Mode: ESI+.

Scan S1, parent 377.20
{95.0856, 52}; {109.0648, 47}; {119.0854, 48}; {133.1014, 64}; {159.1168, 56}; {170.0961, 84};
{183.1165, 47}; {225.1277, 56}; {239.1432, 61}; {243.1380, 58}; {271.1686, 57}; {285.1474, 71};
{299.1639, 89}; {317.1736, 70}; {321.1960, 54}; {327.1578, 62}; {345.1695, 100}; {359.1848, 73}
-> Reads as calcium adduct ion (CaC17H36NO3Cl+). tR 530 s.

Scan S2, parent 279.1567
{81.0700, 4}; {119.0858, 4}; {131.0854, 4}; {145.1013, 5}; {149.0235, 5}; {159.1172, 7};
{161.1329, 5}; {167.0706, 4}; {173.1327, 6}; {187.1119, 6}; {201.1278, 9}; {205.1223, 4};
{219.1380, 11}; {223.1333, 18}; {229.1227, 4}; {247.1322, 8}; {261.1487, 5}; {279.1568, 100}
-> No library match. Formula: undetermined. Low-mass fragments fit 81.0700 C6H9+. tR 534 s.

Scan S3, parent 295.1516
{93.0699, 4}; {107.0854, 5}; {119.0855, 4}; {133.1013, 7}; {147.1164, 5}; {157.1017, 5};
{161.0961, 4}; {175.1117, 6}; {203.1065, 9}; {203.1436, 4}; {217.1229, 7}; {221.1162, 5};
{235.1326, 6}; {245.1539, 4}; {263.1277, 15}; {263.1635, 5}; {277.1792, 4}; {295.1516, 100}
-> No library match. Formula: undetermined. Low-mass fragments fit 157.1017 C12H13+, 133.1013 C10H13+, 119.0855 C9H11+, 107.0854 C8H11+, 93.0699 C7H9+. tR 536 s.

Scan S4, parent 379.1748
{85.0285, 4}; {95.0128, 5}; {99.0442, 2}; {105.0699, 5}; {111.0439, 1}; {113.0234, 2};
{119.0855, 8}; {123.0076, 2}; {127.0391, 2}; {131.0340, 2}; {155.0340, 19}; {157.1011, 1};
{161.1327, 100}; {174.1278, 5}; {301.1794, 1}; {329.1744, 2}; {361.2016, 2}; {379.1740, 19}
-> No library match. Formula: undetermined. Low-mass fragments fit 174.1278 C12H16N+, 161.1327 C12H17+, 119.0855 C9H11+. tR 541 s.

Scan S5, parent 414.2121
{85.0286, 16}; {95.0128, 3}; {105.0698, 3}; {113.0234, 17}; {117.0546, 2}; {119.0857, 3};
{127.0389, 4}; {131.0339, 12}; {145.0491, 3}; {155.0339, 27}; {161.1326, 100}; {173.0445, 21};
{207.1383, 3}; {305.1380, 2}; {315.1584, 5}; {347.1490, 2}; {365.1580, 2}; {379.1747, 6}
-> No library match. Formula: undetermined. Low-mass fragments fit 161.1326 C12H17+, 113.0234 C5H5O3+, 85.0286 C4H5O2+. tR 542 s.

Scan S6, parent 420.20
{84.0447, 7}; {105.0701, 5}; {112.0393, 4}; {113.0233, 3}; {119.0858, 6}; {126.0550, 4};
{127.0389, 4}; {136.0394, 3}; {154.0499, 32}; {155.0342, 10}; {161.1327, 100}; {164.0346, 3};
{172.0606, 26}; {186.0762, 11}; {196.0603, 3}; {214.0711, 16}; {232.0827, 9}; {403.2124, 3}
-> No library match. Formula: undetermined. Low-mass fragments fit 161.1327 C12H17+, 155.0342 C7H7O4+, 154.0499 C7H8NO3+, 119.0858 C9H11+, 105.0701 C8H9+, 84.0447 C4H6NO+. tR 542 s.

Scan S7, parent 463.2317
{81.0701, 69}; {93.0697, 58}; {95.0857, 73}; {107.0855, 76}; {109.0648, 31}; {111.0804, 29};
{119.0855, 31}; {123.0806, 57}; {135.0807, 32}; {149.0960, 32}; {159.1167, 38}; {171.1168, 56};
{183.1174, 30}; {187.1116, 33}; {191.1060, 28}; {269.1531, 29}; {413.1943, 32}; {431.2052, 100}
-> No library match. Formula: undetermined. Low-mass fragments fit 171.1168 C13H15+, 159.1167 C12H15+, 149.0960 C10H13O+, 135.0807 C9H11O+, 123.0806 C8H11O+, 119.0855 C9H11+, 111.0804 C7H11O+, 109.0648 C7H9O+, 107.0855 C8H11+, 95.0857 C7H11+, 93.0697 C7H9+, 81.0701 C6H9+. tR 545 s.

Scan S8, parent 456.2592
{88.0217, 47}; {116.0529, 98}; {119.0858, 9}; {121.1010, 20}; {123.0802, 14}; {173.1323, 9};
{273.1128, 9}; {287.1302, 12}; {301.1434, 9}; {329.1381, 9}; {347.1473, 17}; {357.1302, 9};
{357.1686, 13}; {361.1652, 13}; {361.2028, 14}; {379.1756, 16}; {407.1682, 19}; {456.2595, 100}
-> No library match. Formula: undetermined. Low-mass fragments fit 173.1323 C13H17+, 121.1010 C9H13+, 119.0858 C9H11+. tR 547 s.

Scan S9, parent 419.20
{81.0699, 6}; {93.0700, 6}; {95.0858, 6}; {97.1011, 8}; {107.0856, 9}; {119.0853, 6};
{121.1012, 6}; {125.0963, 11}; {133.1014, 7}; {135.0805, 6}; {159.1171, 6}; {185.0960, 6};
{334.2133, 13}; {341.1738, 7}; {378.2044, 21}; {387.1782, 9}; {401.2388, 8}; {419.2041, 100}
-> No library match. Formula: undetermined. Low-mass fragments fit 159.1171 C12H15+, 135.0805 C9H11O+, 133.1014 C10H13+, 125.0963 C8H13O+, 121.1012 C9H13+, 119.0853 C9H11+, 107.0856 C8H11+, 97.1011 C7H13+, 95.0858 C7H11+, 93.0700 C7H9+, 81.0699 C6H9+. tR 548 s.

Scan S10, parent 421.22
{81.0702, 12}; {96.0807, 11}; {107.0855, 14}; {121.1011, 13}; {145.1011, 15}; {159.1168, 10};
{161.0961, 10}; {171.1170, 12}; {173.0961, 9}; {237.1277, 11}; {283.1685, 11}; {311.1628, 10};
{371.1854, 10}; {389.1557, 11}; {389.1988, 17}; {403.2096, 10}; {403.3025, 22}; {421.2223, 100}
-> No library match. Formula: undetermined. Low-mass fragments fit 171.1170 C13H15+, 159.1168 C12H15+, 145.1011 C11H13+, 121.1011 C9H13+, 107.0855 C8H11+, 96.0807 C6H10N+, 81.0702 C6H9+. tR 549 s.

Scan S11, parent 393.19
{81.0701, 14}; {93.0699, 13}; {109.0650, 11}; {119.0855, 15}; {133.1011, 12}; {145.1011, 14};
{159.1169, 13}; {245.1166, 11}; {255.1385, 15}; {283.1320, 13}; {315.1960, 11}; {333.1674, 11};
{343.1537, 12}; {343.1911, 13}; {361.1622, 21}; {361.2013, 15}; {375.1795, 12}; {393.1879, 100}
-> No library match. Formula: undetermined. Low-mass fragments fit 159.1169 C12H15+, 145.1011 C11H13+, 133.1011 C10H13+, 119.0855 C9H11+, 109.0650 C7H9O+, 93.0699 C7H9+, 81.0701 C6H9+. tR 549 s.

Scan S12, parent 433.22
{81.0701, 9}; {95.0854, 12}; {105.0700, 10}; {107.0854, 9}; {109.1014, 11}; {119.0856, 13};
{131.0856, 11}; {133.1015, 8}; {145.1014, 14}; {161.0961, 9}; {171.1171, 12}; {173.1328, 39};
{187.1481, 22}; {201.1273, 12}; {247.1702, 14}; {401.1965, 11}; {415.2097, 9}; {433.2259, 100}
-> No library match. Formula: undetermined. Low-mass fragments fit 173.1328 C13H17+, 171.1171 C13H15+, 145.1014 C11H13+, 133.1015 C10H13+, 131.0856 C10H11+, 119.0856 C9H11+, 109.1014 C8H13+, 107.0854 C8H11+, 105.0700 C8H9+, 95.0854 C7H11+, 81.0701 C6H9+. tR 550 s.

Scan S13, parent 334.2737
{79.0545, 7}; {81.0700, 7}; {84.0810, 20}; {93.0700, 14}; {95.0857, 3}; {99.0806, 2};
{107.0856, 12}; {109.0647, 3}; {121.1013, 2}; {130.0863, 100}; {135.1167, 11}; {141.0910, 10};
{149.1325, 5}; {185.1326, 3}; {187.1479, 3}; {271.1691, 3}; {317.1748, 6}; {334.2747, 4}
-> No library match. Formula: undetermined. Low-mass fragments fit 141.0910 C8H13O2+, 135.1167 C10H15+, 130.0863 C6H12NO2+, 107.0856 C8H11+, 93.0700 C7H9+, 84.0810 C5H10N+, 81.0700 C6H9+, 79.0545 C6H7+. tR 562 s.

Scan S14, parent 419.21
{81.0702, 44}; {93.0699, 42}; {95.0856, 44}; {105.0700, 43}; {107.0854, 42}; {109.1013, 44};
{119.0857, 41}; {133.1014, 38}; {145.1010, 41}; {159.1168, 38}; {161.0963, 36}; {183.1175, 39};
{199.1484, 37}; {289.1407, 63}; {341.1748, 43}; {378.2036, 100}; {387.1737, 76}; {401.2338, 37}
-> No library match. Formula: undetermined. Low-mass fragments fit 159.1168 C12H15+, 145.1010 C11H13+, 133.1014 C10H13+, 119.0857 C9H11+, 109.1013 C8H13+, 107.0854 C8H11+, 105.0700 C8H9+, 95.0856 C7H11+, 93.0699 C7H9+, 81.0702 C6H9+. tR 567 s.

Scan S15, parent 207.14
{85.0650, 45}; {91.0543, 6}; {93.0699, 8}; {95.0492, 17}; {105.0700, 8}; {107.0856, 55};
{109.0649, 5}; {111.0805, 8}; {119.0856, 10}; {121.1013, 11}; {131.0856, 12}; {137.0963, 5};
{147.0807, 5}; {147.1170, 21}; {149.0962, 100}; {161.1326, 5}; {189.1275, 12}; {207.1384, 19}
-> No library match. Formula: undetermined. Low-mass fragments fit 149.0962 C10H13O+, 147.1170 C11H15+, 131.0856 C10H11+, 121.1013 C9H13+, 119.0856 C9H11+, 107.0856 C8H11+, 105.0700 C8H9+, 95.0492 C6H7O+, 93.0699 C7H9+, 91.0543 C7H7+, 85.0650 C5H9O+. tR 569 s.

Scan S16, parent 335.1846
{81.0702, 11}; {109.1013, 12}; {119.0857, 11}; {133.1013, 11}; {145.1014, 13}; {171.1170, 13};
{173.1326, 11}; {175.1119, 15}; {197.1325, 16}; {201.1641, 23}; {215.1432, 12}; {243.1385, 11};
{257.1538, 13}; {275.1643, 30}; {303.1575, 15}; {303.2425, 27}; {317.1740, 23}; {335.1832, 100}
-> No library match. Formula: undetermined. Low-mass fragments fit 173.1326 C13H17+, 171.1170 C13H15+, 145.1014 C11H13+, 133.1013 C10H13+, 119.0857 C9H11+, 109.1013 C8H13+, 81.0702 C6H9+. tR 572 s.

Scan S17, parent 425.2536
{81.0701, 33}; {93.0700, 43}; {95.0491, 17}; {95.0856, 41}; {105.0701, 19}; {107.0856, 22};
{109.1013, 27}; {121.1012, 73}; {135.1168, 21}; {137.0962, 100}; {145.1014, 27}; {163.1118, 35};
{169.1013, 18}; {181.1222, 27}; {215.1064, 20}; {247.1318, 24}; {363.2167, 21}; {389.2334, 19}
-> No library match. Formula: undetermined. Low-mass fragments fit 169.1013 C13H13+, 163.1118 C11H15O+, 145.1014 C11H13+, 137.0962 C9H13O+, 135.1168 C10H15+, 121.1012 C9H13+, 109.1013 C8H13+, 107.0856 C8H11+, 105.0701 C8H9+, 95.0856 C7H11+, 95.0491 C6H7O+, 93.0700 C7H9+, 81.0701 C6H9+. tR 573 s.

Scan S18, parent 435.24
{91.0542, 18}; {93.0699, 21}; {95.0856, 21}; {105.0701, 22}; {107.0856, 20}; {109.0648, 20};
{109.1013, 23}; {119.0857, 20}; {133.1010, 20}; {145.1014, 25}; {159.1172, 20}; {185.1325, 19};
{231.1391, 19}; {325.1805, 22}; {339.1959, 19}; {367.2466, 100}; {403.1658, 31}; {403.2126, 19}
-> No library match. Formula: undetermined. Low-mass fragments fit 159.1172 C12H15+, 145.1014 C11H13+, 133.1010 C10H13+, 119.0857 C9H11+, 109.1013 C8H13+, 109.0648 C7H9O+, 107.0856 C8H11+, 105.0701 C8H9+, 95.0856 C7H11+, 93.0699 C7H9+, 91.0542 C7H7+. tR 576 s.

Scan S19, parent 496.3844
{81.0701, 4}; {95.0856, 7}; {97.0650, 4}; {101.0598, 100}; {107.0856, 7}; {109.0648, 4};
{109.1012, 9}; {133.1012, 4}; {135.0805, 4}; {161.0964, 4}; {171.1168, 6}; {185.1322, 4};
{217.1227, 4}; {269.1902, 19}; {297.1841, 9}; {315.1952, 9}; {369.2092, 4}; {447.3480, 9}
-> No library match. Formula: undetermined. Low-mass fragments fit 171.1168 C13H15+, 109.1012 C8H13+, 107.0856 C8H11+, 101.0598 C5H9O2+, 95.0856 C7H11+. tR 577 s.

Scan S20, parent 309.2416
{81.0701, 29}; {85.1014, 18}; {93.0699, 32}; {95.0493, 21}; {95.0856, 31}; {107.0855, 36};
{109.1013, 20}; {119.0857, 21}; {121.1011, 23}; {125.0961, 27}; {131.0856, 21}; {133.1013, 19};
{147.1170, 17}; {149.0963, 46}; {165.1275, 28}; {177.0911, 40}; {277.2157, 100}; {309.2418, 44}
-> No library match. Formula: undetermined. Low-mass fragments fit 165.1275 C11H17O+, 149.0963 C10H13O+, 147.1170 C11H15+, 133.1013 C10H13+, 125.0961 C8H13O+, 121.1011 C9H13+, 119.0857 C9H11+, 109.1013 C8H13+, 107.0855 C8H11+, 95.0856 C7H11+, 95.0493 C6H7O+, 93.0699 C7H9+, 85.1014 C6H13+, 81.0701 C6H9+. tR 577 s.

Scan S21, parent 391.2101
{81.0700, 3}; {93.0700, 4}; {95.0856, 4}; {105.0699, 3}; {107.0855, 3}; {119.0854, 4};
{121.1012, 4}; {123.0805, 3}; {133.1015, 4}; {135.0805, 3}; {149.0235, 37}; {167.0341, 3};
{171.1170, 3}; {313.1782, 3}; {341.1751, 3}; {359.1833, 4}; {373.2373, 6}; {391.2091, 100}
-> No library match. Formula: undetermined. Low-mass fragments fit 171.1170 C13H15+, 135.0805 C9H11O+, 133.1015 C10H13+, 123.0805 C8H11O+, 121.1012 C9H13+, 119.0854 C9H11+, 107.0855 C8H11+, 105.0699 C8H9+, 95.0856 C7H11+, 93.0700 C7H9+, 81.0700 C6H9+. tR 580 s.

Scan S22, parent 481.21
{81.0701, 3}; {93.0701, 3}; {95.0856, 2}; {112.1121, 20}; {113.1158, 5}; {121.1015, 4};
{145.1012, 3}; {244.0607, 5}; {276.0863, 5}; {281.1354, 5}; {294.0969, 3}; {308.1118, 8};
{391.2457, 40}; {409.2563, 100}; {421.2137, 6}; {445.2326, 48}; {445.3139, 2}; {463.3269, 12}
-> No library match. Formula: undetermined. Low-mass fragments fit 112.1121 C7H14N+. tR 582 s.

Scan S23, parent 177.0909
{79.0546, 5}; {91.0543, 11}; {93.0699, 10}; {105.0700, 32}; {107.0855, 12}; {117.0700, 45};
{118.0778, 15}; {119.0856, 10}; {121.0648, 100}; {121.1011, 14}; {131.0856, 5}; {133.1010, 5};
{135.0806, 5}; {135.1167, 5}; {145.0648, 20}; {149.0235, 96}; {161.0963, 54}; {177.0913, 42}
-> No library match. Formula: undetermined. Low-mass fragments fit 131.0856 C10H11+, 121.1011 C9H13+, 121.0648 C8H9O+, 119.0856 C9H11+, 117.0700 C9H9+, 107.0855 C8H11+, 105.0700 C8H9+, 93.0699 C7H9+, 91.0543 C7H7+. tR 583 s.

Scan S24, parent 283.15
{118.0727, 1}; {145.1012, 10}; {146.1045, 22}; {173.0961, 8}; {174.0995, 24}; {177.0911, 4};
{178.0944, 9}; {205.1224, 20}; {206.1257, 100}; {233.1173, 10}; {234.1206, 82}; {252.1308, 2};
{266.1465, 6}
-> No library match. Formula: undetermined. Low-mass fragments fit 145.1012 C11H13+. tR 583 s.

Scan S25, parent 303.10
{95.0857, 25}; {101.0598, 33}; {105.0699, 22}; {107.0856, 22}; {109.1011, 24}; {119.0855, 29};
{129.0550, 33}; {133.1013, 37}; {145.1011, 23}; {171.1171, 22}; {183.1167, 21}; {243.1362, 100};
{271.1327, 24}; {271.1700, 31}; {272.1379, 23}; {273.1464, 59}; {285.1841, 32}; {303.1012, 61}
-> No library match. Formula: undetermined. Low-mass fragments fit 145.1011 C11H13+, 133.1013 C10H13+, 129.0550 C6H9O3+, 119.0855 C9H11+, 109.1011 C8H13+, 107.0856 C8H11+, 105.0699 C8H9+, 101.0598 C5H9O2+, 95.0857 C7H11+. tR 584 s.

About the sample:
Source given for the study: environmental samples
Acquired on: Q Exactive
Preparation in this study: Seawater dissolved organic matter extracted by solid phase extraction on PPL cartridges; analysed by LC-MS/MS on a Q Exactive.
Study design: Non-targeted LC-MS/MS of dissolved organic matter extracted from coral reef seawater collected during a cruise across several reef sites. The design compares reef water samples from different sites, with system blanks as controls.
Sample: setting: coral reef; material: coral reef seawater dissolved organic matter; extract: PPL solid phase extraction
Data set: Coral Reef DOM - HRAMP
